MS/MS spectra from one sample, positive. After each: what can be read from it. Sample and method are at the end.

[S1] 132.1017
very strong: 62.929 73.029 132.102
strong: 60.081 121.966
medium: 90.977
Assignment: C6H14NO2+; most likely C6H14NO2 as [M]+. No structure assigned. Class: Organonitrogen compounds. Confidence 0.80. Elutes at 5.0 min.
Peak assignments: 60.081 C3H10N+ loss of C3H4O2 | 73.029 C3H5O2+ loss of C3H9N | 132.102 C6H14NO2+ (precursor)
Ranked candidates: 2-formyloxyethyl(trimethyl)azanium, C[N+](C)(C)CCOC=O as [M]+ 28% | Beta-alanine betaine, C[N+](C)(C)CCC(=O)[O-] as [M+H]+ 11% | none of these 61%

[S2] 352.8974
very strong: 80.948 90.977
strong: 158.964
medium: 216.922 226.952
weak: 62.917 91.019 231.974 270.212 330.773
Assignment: Likely inorganic or metal-containing ion. Confidence 0.80. Elutes at 5.8 min.

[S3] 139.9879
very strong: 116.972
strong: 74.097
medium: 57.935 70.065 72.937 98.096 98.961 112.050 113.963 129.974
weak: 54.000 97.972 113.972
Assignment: Likely inorganic or metal-containing ion. Confidence 0.80. Elutes at 5.8 min.

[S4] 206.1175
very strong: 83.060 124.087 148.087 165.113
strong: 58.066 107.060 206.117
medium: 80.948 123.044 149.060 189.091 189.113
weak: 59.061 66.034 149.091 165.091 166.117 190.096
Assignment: Tentative composition C12H16NO2+. This spectrum alone may not be enough to confirm it. Elutes at 5.8 min.

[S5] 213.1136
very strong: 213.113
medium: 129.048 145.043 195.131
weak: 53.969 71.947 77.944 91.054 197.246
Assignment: Tentative composition C12H13N4+. This ion alone may not settle the call. Elutes at 5.8 min.

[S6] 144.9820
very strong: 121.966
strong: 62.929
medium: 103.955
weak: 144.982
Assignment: Likely inorganic or metal-containing ion. Confidence 0.80. Elutes at 5.8 min.

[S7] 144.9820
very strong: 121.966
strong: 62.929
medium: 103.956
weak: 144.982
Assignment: Likely inorganic or metal-containing ion. Confidence 0.80. Elutes at 5.3 min.

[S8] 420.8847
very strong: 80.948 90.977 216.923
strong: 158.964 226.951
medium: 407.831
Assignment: Likely inorganic or metal-containing ion. Confidence 0.80. Elutes at 5.8 min.

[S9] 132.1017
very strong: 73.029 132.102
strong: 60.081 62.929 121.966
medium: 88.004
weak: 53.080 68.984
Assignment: C6H14NO2+; most likely C6H14NO2 as [M]+. No structure assigned. Class: Organonitrogen compounds. Confidence 0.80. Elutes at 5.5 min.
Peak assignments: 60.081 C3H10N+ loss of C3H4O2 | 73.029 C3H5O2+ loss of C3H9N | 132.102 C6H14NO2+ (precursor)
Ranked candidates: 2-formyloxyethyl(trimethyl)azanium, C[N+](C)(C)CCOC=O as [M]+ 28% | Beta-alanine betaine, C[N+](C)(C)CCC(=O)[O-] as [M+H]+ 11% | none of these 61%

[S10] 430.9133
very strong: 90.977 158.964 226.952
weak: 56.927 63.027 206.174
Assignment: Likely salt cluster ion: C6H6O12Na7+. Confidence 0.84. Elutes at 5.4 min.

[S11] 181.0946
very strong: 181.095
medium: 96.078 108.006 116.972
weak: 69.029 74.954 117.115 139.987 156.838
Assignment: C7H14N2NaO2+; most likely C7H14N2O2 as [M+Na]+. No structure assigned. A better scan would help confirm this. Confidence 0.91. Elutes at 5.8 min.
Peak assignments: 96.078 C4H11NNa+ loss of C3H3NO2 | 108.006 C3H3NNaO2+ loss of C4H11N | 181.095 C7H14N2NaO2+ (precursor)
Ranked candidates for C7H14N2O2 [M+Na]+: N-(diethylcarbamoyl)acetamide, CCN(CC)C(=O)NC(C)=O 13% | none of these 87%

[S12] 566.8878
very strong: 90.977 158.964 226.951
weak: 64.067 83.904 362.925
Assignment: Likely inorganic or metal-containing ion. Confidence 0.80. Elutes at 5.9 min.

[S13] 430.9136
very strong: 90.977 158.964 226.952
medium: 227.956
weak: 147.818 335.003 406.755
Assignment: Likely salt cluster ion: C6H6O12Na7+. Confidence 0.84. Elutes at 4.9 min.

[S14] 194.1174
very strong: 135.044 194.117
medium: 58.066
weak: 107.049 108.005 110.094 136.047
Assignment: [M]+ of C11H16NO2; a weak lead is (4-carboxyphenyl)methyl-trimethylazanium, C[N+](C)(C)Cc1ccc(C(=O)O)cc1 or something close to it. Confidence 0.52. Elutes at 5.9 min.
Peak assignments: 58.066 C3H8N+ loss of C8H8O2 | 107.049 C7H7O+ loss of C4H9NO | 135.044 C8H7O2+ loss of C3H9N | 194.117 C11H16NO2+ (precursor)
Ranked candidates for C11H16NO2 [M]+: (4-carboxyphenyl)methyl-trimethylazanium, C[N+](C)(C)Cc1ccc(C(=O)O)cc1 35% | (3-carboxyphenyl)methyl-trimethylazanium, C[N+](C)(C)Cc1cccc(C(=O)O)c1 6% | none of these 59%

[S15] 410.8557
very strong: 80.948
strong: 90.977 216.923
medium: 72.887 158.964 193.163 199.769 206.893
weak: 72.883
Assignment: Likely inorganic or metal-containing ion. Confidence 0.80. Elutes at 5.8 min.

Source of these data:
Instrument: Q Exactive
Run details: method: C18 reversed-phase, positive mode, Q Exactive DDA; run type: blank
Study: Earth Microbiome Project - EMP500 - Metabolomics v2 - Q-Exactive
